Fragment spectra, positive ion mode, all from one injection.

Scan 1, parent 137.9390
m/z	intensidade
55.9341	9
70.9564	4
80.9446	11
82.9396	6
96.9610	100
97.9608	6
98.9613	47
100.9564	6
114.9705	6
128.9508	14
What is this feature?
Likely inorganic or metal-containing ion. Retention 0.0 min.

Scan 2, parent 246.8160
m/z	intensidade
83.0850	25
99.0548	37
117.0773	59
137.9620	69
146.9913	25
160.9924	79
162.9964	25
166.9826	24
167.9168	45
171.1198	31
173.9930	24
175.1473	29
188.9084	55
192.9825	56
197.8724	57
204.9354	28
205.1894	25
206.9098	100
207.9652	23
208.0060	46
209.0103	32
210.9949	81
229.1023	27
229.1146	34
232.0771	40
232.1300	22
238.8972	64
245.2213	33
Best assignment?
Unassigned. Retention 0.1 min.

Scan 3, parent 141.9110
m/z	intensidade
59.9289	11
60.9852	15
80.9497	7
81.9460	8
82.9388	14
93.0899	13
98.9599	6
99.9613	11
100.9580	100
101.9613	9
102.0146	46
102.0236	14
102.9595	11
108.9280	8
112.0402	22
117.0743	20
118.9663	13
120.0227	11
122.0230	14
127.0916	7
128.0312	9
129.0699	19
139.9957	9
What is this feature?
Likely inorganic or metal-containing ion. This scan alone may not settle the call. Retention 0.0 min.

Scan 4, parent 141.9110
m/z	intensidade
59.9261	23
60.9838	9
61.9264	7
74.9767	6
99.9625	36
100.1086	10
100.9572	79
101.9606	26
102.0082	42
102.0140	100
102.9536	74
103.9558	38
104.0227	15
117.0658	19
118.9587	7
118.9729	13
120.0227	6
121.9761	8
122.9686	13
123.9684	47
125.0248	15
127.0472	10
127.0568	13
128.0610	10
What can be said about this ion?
Likely inorganic or metal-containing ion. Retention 0.1 min.

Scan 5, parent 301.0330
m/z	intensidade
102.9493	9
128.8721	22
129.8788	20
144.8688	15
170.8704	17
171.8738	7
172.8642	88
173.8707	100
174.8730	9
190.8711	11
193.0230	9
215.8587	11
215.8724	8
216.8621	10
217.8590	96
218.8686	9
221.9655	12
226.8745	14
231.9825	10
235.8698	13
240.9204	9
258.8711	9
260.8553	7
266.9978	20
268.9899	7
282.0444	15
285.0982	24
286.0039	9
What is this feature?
Likely inorganic or metal-containing ion. Retention 0.1 min.

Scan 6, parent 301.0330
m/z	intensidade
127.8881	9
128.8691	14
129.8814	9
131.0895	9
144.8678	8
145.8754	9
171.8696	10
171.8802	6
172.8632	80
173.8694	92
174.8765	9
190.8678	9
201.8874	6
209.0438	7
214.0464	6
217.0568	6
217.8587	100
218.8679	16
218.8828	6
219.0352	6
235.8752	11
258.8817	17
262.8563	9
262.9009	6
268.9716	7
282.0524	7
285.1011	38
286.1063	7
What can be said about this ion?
Likely inorganic or metal-containing ion. Retention 0.1 min.

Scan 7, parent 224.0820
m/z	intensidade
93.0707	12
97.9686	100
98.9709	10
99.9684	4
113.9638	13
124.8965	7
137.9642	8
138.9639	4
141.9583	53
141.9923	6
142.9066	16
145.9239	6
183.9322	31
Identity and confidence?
Likely inorganic or metal-containing ion. Retention 0.2 min.

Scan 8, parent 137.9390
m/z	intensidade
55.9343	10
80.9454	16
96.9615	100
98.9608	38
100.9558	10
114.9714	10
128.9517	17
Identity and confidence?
Likely inorganic or metal-containing ion. Retention 0.1 min.

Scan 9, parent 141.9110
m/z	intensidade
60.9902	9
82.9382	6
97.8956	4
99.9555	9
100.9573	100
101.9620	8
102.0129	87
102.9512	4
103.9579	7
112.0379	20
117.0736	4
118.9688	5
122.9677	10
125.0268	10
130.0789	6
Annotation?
Likely inorganic or metal-containing ion. This scan alone may not settle the call. Retention 0.1 min.

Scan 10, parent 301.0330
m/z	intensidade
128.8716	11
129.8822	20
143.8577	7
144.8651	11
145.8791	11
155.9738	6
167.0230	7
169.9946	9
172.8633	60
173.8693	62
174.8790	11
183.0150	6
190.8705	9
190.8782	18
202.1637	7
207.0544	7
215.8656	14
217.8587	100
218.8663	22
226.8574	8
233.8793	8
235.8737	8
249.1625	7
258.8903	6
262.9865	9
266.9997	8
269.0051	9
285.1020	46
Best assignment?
Likely inorganic or metal-containing ion. Retention 0.1 min.

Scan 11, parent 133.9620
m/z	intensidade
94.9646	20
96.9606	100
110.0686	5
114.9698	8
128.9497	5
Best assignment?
Likely inorganic or metal-containing ion. Retention 0.1 min.

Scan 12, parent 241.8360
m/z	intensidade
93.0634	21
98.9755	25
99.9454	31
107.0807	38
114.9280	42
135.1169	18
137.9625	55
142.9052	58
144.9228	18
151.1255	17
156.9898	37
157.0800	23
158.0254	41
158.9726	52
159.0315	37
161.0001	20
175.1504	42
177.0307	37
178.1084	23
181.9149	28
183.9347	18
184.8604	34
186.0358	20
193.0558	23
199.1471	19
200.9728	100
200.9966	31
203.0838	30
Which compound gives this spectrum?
No confident match or formula. Retention 0.1 min.

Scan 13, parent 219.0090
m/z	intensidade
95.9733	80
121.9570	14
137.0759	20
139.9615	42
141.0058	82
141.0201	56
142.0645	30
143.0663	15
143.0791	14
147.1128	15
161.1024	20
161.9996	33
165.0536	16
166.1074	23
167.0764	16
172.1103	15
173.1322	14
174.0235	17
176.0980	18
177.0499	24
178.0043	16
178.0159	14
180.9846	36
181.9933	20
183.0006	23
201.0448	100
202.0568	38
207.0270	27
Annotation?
No confident match or formula. Retention 0.1 min.

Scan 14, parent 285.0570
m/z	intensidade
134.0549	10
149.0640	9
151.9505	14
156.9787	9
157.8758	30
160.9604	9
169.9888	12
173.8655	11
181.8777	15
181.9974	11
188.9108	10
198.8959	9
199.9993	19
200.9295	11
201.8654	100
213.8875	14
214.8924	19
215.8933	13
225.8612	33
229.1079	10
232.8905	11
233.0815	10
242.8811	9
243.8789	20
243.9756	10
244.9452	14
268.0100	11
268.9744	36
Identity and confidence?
Likely inorganic or metal-containing ion. Retention 0.2 min.

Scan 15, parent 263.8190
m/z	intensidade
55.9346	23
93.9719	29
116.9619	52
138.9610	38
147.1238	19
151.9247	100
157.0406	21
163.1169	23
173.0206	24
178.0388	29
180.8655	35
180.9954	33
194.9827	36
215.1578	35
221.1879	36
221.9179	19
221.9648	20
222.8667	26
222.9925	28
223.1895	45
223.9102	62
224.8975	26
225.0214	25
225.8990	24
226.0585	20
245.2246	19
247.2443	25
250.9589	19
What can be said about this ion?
Ion formula probably C3BrKNO2S2+. Some main peaks are unassigned, so the spectrum may be mixed. Retention 0.2 min.

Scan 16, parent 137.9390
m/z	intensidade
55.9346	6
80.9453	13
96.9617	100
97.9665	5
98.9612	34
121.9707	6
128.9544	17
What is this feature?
Likely inorganic or metal-containing ion. Retention 0.1 min.

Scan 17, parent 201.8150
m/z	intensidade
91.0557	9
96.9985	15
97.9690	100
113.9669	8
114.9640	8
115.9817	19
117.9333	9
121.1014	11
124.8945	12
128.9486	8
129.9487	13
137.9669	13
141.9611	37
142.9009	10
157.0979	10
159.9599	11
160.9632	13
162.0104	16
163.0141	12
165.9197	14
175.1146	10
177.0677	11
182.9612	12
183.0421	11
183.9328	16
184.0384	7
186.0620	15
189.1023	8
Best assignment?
No confident match or formula. Retention 0.2 min.

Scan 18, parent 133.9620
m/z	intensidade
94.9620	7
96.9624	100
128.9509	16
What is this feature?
Likely inorganic or metal-containing ion. Retention 0.1 min.

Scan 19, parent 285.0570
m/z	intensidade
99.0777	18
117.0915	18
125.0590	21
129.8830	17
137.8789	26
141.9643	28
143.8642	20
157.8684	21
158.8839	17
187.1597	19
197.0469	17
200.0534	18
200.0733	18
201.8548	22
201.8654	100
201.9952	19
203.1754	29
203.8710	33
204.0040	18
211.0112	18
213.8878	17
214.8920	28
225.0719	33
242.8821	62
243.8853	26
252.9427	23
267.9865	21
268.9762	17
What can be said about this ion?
Likely inorganic or metal-containing ion. Retention 0.2 min.

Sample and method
Species: Lecanicillium psalliotae
MS platform: Xevo TQ MS
Sample metadata: medium: coffee; strain: H35
Study: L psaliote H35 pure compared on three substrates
Keywords: Hyperparasite fungi
MassIVE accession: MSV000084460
